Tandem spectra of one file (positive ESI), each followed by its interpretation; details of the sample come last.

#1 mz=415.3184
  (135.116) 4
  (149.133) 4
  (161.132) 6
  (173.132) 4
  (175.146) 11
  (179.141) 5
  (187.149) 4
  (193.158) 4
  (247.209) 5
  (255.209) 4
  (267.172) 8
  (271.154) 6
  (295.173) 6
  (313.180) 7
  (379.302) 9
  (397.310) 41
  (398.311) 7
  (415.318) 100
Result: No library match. Formula: undetermined. Small ions: 173.132 C13H17+, 161.132 C12H17+, 135.116 C10H15+. It comes off at 7.8 min.

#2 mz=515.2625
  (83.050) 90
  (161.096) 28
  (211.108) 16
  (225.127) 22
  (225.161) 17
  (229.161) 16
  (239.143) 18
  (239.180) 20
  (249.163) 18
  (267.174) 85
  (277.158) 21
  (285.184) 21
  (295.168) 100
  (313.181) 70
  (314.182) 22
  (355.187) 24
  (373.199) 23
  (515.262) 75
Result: Best ion formula, uncertain: C29H39O8+. It comes off at 7.4 min.

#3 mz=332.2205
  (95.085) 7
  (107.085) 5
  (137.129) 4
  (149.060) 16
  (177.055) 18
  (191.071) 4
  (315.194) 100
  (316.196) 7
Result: Ion C20H30NO3+, likely [M+NH4]+ of C20H26O3; structure open. Confidence 0.78. It comes off at 7.6 min.

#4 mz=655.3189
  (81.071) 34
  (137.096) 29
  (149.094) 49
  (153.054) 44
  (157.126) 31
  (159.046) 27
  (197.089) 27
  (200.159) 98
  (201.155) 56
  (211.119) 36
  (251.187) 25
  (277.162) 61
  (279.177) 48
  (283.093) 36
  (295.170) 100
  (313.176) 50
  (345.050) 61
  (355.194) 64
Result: Best ion formula, uncertain: C35H47N2O10+. This ion alone may not settle the call. It comes off at 7.6 min.

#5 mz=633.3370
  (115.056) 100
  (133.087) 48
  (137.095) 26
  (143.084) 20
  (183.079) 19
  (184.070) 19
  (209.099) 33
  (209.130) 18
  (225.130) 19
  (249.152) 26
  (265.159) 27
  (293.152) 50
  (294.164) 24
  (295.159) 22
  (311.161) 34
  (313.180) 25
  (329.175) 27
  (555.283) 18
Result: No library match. Formula: undetermined. Small ions: 143.084 C11H11+. It comes off at 7.8 min.

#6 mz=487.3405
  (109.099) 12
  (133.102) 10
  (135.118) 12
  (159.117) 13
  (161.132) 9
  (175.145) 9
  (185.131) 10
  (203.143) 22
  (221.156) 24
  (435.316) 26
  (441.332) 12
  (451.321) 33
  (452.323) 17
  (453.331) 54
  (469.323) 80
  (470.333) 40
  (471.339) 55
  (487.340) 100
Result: The ion is C30H47O5+. This scan alone may not settle the call. It comes off at 7.6 min.

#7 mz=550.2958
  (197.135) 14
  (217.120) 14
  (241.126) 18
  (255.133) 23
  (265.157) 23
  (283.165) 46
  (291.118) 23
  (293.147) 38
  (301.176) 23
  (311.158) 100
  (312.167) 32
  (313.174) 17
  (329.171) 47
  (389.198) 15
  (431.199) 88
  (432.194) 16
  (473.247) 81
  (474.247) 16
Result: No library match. Formula: undetermined. It comes off at 7.5 min.

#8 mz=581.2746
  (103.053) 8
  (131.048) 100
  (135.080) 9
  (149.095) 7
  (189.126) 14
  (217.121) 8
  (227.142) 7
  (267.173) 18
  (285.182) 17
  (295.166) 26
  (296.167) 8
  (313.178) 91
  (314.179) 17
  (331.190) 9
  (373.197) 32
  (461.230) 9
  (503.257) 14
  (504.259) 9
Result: Best ion formula, uncertain: C33H41O9+. This ion alone may not settle the call. Confidence 0.54. It comes off at 7.5 min.

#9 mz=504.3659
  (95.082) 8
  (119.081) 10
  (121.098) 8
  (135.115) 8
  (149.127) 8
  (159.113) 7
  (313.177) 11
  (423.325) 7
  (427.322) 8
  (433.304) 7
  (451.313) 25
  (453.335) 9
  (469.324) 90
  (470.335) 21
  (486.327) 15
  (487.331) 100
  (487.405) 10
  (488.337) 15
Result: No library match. Formula: undetermined. Small ions: 119.081 C4H11N2O2+. It comes off at 7.5 min.

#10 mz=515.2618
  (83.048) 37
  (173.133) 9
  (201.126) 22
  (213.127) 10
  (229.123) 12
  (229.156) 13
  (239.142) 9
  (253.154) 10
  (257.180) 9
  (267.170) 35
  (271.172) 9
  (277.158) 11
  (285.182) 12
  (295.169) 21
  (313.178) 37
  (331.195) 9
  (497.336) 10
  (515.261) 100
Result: Best ion formula, uncertain: C29H39O8+. It comes off at 7.8 min.

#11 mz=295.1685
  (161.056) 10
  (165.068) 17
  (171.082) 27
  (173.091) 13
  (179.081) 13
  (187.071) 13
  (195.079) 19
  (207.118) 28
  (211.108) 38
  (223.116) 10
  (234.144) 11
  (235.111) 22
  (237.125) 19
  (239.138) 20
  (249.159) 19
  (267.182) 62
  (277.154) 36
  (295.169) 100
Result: Best ion formula, uncertain: C20H23O2+. This ion alone may not settle the call. It comes off at 7.8 min.

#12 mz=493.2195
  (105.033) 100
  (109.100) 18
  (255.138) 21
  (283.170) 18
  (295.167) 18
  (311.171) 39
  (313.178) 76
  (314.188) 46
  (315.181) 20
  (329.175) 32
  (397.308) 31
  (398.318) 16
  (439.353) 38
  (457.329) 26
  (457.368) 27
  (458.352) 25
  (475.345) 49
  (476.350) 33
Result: Best ion formula, uncertain: C29H33O7+. It comes off at 7.4 min.

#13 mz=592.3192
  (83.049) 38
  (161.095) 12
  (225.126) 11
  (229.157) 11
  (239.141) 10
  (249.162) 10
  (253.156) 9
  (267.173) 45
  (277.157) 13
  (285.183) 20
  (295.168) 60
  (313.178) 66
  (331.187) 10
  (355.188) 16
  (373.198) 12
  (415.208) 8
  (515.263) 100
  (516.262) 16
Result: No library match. Candidate ion formulas, none certain: C30H46N3O9+ (89% of fragment height). It comes off at 7.4 min.

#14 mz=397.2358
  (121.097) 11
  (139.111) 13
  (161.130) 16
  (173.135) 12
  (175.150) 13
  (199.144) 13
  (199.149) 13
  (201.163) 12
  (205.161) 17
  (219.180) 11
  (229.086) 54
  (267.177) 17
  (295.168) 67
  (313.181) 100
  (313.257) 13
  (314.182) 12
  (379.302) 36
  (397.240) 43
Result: Best ion formula, uncertain: C25H33O4+. It comes off at 7.7 min.

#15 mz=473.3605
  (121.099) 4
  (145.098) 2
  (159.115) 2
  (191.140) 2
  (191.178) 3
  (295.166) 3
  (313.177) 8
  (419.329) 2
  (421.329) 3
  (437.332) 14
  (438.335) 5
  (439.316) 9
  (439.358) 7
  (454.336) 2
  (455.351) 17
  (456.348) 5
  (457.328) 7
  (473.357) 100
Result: The ion is C30H49O4+. It comes off at 7.5 min.

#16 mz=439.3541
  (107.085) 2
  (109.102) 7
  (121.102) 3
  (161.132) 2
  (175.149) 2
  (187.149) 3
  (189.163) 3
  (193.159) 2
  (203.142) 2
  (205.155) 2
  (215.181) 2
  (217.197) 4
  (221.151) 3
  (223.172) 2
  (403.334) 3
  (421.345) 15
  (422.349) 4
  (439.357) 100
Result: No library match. Formula: undetermined. Losses from the precursor: 2 H2O to 403.334. Small ions: 161.132 C12H17+, 107.085 C8H11+. It comes off at 7.6 min.

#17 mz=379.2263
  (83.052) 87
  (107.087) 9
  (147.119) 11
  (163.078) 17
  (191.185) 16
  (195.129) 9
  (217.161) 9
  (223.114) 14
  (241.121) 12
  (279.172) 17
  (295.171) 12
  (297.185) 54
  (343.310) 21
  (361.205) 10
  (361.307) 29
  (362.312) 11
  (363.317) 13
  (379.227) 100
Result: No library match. Formula: undetermined. It comes off at 7.7 min.

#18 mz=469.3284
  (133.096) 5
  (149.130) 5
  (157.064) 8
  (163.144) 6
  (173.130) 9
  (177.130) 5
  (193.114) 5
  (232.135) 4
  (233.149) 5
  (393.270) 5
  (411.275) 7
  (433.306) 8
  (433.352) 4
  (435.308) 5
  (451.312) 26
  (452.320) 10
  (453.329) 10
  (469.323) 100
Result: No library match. Formula: undetermined. Losses from the precursor: HCl to 433.352, 2 H2O to 433.306. Small ions: 133.096 C5H13N2O2+. It comes off at 7.3 min.

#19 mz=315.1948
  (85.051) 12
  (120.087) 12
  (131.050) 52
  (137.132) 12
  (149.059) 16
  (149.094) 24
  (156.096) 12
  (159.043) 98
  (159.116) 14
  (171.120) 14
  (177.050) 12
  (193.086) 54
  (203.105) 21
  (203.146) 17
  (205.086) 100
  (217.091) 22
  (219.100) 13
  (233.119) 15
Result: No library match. Formula: undetermined. Small ions: 159.116 C12H15+, 137.132 C10H17+. It comes off at 7.5 min.

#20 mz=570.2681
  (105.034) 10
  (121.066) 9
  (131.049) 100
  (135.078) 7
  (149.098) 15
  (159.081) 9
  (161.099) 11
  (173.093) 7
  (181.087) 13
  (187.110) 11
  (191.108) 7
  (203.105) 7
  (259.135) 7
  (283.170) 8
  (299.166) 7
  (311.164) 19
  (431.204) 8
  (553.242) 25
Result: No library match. Formula: undetermined. Losses from the precursor: NH3 to 553.242. It comes off at 7.7 min.

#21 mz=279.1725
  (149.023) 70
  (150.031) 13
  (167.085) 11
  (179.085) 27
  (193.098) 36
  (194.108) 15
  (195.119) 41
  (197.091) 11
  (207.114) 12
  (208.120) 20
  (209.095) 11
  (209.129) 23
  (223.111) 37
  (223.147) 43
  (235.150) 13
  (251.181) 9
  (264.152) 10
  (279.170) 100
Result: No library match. Formula: undetermined. Losses from the precursor: C4H8 to 223.111. Small ions: 167.085 C13H11+. It comes off at 7.7 min.

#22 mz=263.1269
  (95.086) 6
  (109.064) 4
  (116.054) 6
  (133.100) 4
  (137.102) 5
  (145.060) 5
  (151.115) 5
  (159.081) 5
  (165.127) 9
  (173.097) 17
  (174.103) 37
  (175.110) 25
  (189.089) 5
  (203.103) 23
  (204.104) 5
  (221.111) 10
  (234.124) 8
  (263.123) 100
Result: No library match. Formula: undetermined. Small ions: 165.127 C11H17O+, 133.100 C10H13+, 95.086 C7H11+. It comes off at 7.5 min.

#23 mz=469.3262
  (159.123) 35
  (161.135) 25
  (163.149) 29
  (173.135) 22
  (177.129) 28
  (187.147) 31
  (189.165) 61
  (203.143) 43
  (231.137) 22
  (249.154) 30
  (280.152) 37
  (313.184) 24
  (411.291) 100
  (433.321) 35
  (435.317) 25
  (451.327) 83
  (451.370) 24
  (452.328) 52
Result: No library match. Formula: undetermined. Small ions: 159.123 C6H15N4O+. It comes off at 7.7 min.

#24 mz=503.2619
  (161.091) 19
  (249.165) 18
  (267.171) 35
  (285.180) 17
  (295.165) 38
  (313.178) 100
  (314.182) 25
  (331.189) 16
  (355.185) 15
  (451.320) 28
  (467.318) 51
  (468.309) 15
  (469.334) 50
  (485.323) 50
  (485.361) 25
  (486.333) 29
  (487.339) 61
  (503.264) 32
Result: Best ion formula, uncertain: C28H39O8+. Some main peaks are unassigned, so the spectrum may be mixed. It comes off at 7.4 min.

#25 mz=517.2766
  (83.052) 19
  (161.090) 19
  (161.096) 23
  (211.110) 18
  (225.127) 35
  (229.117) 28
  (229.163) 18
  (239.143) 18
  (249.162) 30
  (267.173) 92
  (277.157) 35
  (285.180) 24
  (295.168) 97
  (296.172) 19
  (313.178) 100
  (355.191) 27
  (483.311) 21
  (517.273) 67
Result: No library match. Formula: undetermined. Small ions: 161.090 C6H13N2O3+. It comes off at 7.8 min.

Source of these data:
Organism: Euphorbia abdelkuri
Instrument: maXis
Method: LC-MS/MS reverse phase C18, ESI positive, qTOF maXis II
Extract: ethyl acetate then acetonitrile
Material: whole plant, pooled specimens
Setting: botanical garden greenhouse
Project: Metabolomic profiles of 43 Euphorbia species
MassIVE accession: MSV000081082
